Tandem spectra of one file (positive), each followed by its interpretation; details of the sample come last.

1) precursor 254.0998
87.046 (4), 116.055 (4), 172.098 (84, C8H14NO3+), 173.098 (6), 174.112 (3), 184.888 (3), 186.110 (5), 194.076 (13), 196.107 (3), 254.100 (100, C10H17NNaO5+ (precursor))
Assignment: [M+Na]+ of C10H17NO5; best candidate, uncertain: 2-[acetyl(2-acetyloxyethyl)amino]ethyl acetate, CC(=O)OCCN(CCOC(C)=O)C(C)=O. This scan alone may not settle the call. Retention time: 9.9 min.
Ranked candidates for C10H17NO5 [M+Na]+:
- 2-[acetyl(2-acetyloxyethyl)amino]ethyl acetate, CC(=O)OCCN(CCOC(C)=O)C(C)=O (0.56)
- none of these (0.44)

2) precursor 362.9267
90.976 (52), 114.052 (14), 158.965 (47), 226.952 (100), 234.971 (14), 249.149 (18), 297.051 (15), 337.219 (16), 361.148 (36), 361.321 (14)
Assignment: Tentative composition C11H6Cl3N4O2S+. Retention time: 9.9 min.

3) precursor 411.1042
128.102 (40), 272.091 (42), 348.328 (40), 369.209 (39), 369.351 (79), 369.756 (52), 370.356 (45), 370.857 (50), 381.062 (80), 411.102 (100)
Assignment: Tentative composition C20H20NaO8+. Some main peaks are unassigned, so the spectrum may be mixed. Retention time: 10.0 min.

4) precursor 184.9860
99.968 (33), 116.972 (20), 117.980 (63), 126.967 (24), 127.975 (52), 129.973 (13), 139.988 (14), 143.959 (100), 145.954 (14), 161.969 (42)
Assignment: Likely inorganic or metal-containing ion. Retention time: 10.0 min.

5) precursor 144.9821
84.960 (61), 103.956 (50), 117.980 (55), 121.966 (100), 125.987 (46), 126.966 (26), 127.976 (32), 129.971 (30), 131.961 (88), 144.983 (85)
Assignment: Reads as iron adduct ion (FeC3H7NO2+). This scan alone may not settle the call. Retention time: 10.0 min.

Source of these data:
Organism: Homo sapiens
Instrument: maXis
Material: skin of right hand
Study: Amazon urbanization skin and environmental samples
Accession: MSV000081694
